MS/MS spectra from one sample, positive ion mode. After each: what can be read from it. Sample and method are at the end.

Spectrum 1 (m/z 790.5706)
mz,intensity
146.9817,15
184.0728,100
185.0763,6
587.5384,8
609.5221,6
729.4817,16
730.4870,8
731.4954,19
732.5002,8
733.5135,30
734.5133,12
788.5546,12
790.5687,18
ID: Best ion formula, uncertain: C44H82NNaO7P+. Class: Glycerophospholipids. Retention time: 9.7 min.
Peak formulas, by exact mass: m/z 146.9817 C2H5NaO4P+ | m/z 731.4954 C41H73NaO7P+ (C3H9N lost) | m/z 733.5135 C41H75NaO7P+ (C3H7N lost) | m/z 790.5687 C44H82NNaO7P+ (precursor)

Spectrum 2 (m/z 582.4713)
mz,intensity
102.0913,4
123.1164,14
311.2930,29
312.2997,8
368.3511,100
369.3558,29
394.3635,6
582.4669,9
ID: Best ion formula, uncertain: C34H64NO6+. This scan alone may not settle the call. Retention time: 9.7 min.
Peak formulas, by exact mass: m/z 102.0913 C5H12NO+ | m/z 123.1164 C9H15+ | m/z 311.2930 C20H39O2+ | m/z 368.3511 C23H46NO2+ | m/z 582.4669 C34H64NO6+ (precursor)

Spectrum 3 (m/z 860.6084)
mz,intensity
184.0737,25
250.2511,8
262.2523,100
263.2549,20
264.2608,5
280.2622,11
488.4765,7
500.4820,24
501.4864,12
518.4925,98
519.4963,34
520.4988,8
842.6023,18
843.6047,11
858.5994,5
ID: A weak lead: Hex2Cer 34:2;O2, C46H85NO13, [M+H]+. Retention time: 9.8 min.
Peak formulas, by exact mass: m/z 250.2511 C17H32N+ | m/z 262.2523 C18H32N+ | m/z 280.2622 C18H34NO+ | m/z 500.4820 C34H62NO+ | m/z 501.4864 C31H65O4+ | m/z 518.4925 C34H64NO2+ | m/z 843.6047 C46H85NO12+•

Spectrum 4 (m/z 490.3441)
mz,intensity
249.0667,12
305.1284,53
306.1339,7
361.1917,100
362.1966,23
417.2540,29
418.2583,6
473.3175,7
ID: Best ion formula, uncertain: C29H49NO3P+. Class: Benzene and substituted derivatives. This scan alone may not settle the call. Retention time: 9.8 min.
Peak formulas, by exact mass: m/z 249.0667 C13H14O3P+ | m/z 305.1284 C17H22O3P+ | m/z 361.1917 C21H30O3P+ | m/z 417.2540 C25H38O3P+ (C4H11N lost) | m/z 473.3175 C29H46O3P+ (NH3 lost)
Candidates for C29H45O3P [M+NH4]+, with the chance of each: bis(2,4-ditert-butylphenyl) methyl phosphite, COP(Oc1ccc(C(C)(C)C)cc1C(C)(C)C)Oc1ccc(C(C)(C)C)cc1C(C)(C)C: 0.29 | CC(C)(C)c1ccc(OP(C)(=O)Oc2ccc(C(C)(C)C)cc2C(C)(C)C)c(C(C)(C)C)c1: 0.08 | none of these: 0.63

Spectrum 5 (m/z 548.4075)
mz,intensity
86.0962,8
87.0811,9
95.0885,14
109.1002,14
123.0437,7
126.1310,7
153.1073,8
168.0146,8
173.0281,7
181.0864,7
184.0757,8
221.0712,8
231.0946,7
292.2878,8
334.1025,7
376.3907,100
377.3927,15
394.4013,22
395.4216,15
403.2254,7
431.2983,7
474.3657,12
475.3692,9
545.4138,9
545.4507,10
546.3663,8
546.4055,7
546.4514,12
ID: Best ion formula, uncertain: C29H59NO6P+. This scan alone may not settle the call. Retention time: 9.8 min.

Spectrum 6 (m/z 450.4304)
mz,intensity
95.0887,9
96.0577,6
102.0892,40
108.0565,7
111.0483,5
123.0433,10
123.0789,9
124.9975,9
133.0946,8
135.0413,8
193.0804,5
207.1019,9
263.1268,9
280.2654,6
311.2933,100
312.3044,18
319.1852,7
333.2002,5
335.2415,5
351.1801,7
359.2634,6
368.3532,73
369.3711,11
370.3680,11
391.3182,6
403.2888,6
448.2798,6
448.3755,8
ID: Best ion formula, uncertain: C29H56NO2+. Retention time: 9.9 min.
Peak formulas, by exact mass: m/z 123.0433 C7H7O2+ | m/z 311.2933 C20H39O2+ | m/z 368.3532 C23H46NO2+ (C6H10 lost) | m/z 369.3711 C24H49O2+ (C5H7N lost) | m/z 370.3680 C23H48NO2+ (C6H8 lost)

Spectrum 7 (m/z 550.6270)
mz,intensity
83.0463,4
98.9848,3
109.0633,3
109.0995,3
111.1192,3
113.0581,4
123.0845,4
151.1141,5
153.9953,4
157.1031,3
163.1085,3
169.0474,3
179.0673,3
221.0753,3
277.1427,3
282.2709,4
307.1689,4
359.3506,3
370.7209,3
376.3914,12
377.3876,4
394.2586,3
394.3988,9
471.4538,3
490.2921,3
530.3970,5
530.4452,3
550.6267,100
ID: Best ion formula, uncertain: C38H80N+. Retention time: 10.0 min.

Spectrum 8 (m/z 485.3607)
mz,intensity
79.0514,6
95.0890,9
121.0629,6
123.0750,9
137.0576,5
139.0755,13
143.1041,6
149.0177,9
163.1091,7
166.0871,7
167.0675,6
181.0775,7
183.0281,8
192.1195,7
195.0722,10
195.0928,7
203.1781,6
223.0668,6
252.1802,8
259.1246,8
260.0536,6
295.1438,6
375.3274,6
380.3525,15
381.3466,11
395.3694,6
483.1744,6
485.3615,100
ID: Best ion formula, uncertain: C31H49O4+. This scan alone may not settle the call. Retention time: 10.0 min.

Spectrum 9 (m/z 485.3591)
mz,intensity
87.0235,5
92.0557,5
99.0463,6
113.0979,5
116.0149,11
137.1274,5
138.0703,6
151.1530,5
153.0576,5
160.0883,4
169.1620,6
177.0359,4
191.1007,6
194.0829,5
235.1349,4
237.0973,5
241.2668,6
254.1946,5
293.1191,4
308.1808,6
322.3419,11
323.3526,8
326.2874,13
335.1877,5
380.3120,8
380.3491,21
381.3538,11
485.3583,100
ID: Best ion formula, uncertain: C31H49O4+. This scan alone may not settle the call. Retention time: 10.0 min.

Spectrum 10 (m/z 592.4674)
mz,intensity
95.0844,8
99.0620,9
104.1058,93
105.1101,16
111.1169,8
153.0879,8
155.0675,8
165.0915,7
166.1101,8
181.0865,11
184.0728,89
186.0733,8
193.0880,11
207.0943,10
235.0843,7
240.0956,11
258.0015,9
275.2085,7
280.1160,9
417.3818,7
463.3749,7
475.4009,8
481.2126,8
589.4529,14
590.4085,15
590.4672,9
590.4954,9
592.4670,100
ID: Likely the lipid LPC O-24:1 (C32H66NO6P, [M+H]+). Retention time: 10.0 min.
Peak formulas, by exact mass: m/z 95.0844 C7H11+ | m/z 104.1058 C5H14NO+ | m/z 111.1169 C8H15+ | m/z 165.0915 C10H13O2+ | m/z 184.0728 C5H15NO4P+ | m/z 592.4670 C32H67NO6P+ (precursor)

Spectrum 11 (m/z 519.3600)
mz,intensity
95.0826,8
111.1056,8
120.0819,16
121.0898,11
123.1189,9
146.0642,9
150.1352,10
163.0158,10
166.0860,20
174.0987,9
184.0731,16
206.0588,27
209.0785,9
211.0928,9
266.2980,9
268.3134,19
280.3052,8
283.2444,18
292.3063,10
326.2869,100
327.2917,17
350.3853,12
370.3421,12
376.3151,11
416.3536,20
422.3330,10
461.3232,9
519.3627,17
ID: Likely formula C30H50N2O3S ([M+H]+, ion C30H51N2O3S+). Class: Carboxylic acids and derivatives. This scan alone may not settle the call. Retention time: 10.1 min.
Peak formulas, by exact mass: m/z 163.0158 C4H7N2O3S+ | m/z 166.0860 C9H12NO2+ | m/z 206.0588 C14H8NO+ | m/z 283.2444 C18H35S+ | m/z 326.2869 C20H40NS+ | m/z 376.3151 C25H44S+• | m/z 422.3330 C25H46N2OS+• | m/z 519.3627 C30H51N2O3S+ (precursor)
Candidates for C30H50N2O3S [M+H]+, with the chance of each: CCCCCCCCC=CCCCCCCCCNC(CS)C(=O)NC(Cc1ccccc1)C(=O)O (in silico): 0.12 | CCCCCCCCCCCCCCCCCC1NC(C(=O)NC(Cc2ccccc2)C(=O)O)CS1 (in silico): 0.07 | none of these: 0.81

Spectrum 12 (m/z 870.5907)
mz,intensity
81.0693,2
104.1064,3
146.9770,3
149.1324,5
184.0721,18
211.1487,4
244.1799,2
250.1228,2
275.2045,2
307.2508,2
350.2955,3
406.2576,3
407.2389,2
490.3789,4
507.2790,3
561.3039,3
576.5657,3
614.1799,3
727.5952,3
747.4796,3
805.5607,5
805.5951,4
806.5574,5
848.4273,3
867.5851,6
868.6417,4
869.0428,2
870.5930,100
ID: Best ion formula, uncertain: C49H86NNaO8P+. Another ion of the same compound would help confirm this. Retention time: 10.1 min.
Peak formulas, by exact mass: m/z 81.0693 C6H9+ | m/z 104.1064 C5H14NO+ | m/z 149.1324 C11H17+ | m/z 211.1487 C16H19+ | m/z 250.1228 C17H16NO+ | m/z 576.5657 C36H75NNaO2+ | m/z 870.5930 C49H86NNaO8P+ (precursor)

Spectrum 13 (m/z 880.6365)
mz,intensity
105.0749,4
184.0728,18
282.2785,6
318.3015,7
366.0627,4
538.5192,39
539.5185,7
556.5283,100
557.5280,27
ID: Best ion formula, uncertain: C46H90NO14+. Another ion of the same compound would help confirm this. Retention time: 10.1 min.
Peak formulas, by exact mass: m/z 184.0728 C9H12O4+• | m/z 282.2785 C18H36NO+ | m/z 538.5192 C34H68NO3+ | m/z 556.5283 C34H70NO4+

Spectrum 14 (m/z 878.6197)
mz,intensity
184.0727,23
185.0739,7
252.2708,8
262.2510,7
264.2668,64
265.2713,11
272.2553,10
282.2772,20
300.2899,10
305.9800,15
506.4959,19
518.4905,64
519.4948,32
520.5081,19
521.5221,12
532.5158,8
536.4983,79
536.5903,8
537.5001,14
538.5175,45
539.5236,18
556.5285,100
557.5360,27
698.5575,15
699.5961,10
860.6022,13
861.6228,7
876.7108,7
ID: A weak lead: Hex2Cer 34:1;O3, C46H87NO14, [M+H]+. This scan alone may not settle the call. Retention time: 10.4 min.
Peak formulas, by exact mass: m/z 184.0727 C9H12O4+• | m/z 262.2510 C18H32N+ | m/z 264.2668 C18H34N+ | m/z 282.2772 C18H36NO+ | m/z 300.2899 C18H38NO2+ | m/z 518.4905 C34H64NO2+ | m/z 520.5081 C34H66NO2+ | m/z 538.5175 C34H68NO3+ | m/z 556.5285 C34H70NO4+ | m/z 698.5575 C40H76NO8+

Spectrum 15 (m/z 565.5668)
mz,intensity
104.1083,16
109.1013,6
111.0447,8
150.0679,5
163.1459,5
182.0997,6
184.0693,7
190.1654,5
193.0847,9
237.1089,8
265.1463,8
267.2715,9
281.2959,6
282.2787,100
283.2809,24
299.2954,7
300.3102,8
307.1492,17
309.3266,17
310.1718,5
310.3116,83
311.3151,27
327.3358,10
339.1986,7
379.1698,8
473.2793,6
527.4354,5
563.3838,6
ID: The ion is C36H73N2O2+. This scan alone may not settle the call. Retention time: 10.5 min.

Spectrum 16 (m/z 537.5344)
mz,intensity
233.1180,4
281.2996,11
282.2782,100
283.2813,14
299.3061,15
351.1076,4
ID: [M+H]+ of C34H68N2O2; a weak lead is N-[2-(hexadecanoylamino)ethyl]hexadecanamide, CCCCCCCCCCCCCCCC(=O)NCCNC(=O)CCCCCCCCCCCCCCC or something close to it. Class: Fatty Acyls. Retention time: 10.5 min.
Peak formulas, by exact mass: m/z 282.2782 C18H36NO+ | m/z 299.3061 C18H39N2O+
Candidates for C34H68N2O2 [M+H]+, with the chance of each: N-[2-(hexadecanoylamino)ethyl]hexadecanamide, CCCCCCCCCCCCCCCC(=O)NCCNC(=O)CCCCCCCCCCCCCCC: 0.68 | none of these: 0.32

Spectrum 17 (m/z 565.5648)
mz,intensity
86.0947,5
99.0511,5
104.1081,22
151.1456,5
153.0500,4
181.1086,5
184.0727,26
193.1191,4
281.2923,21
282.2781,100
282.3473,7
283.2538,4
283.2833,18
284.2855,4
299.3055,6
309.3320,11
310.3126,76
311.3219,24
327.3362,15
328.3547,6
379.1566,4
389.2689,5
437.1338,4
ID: Best ion formula, uncertain: C36H73N2O2+. Retention time: 10.7 min.

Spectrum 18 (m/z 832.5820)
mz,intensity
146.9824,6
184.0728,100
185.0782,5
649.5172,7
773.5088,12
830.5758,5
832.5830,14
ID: Likely formula C48H82NO8P ([M+H]+, ion C48H83NO8P+). Class: Glycerophospholipids. Retention time: 10.9 min.
Peak formulas, by exact mass: m/z 184.0728 C5H15NO4P+ | m/z 773.5088 C45H74O8P+ (C3H9N lost) | m/z 832.5830 C48H83NO8P+ (precursor)

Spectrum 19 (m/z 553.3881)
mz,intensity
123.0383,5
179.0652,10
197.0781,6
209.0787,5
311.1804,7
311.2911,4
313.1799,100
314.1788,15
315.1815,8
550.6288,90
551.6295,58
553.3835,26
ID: Best ion formula, uncertain: C30H58NaO5S+. Some main peaks are unassigned, so the spectrum may be mixed. Retention time: 11.0 min.

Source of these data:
Sample origin: Homo sapiens
Acquired on: maXis
Clinical group: cystic fibrosis
Material: sputum
Method: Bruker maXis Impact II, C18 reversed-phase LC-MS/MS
Extract: ethyl acetate and methanol
Dataset: Longitudinal CF Sputum Samples
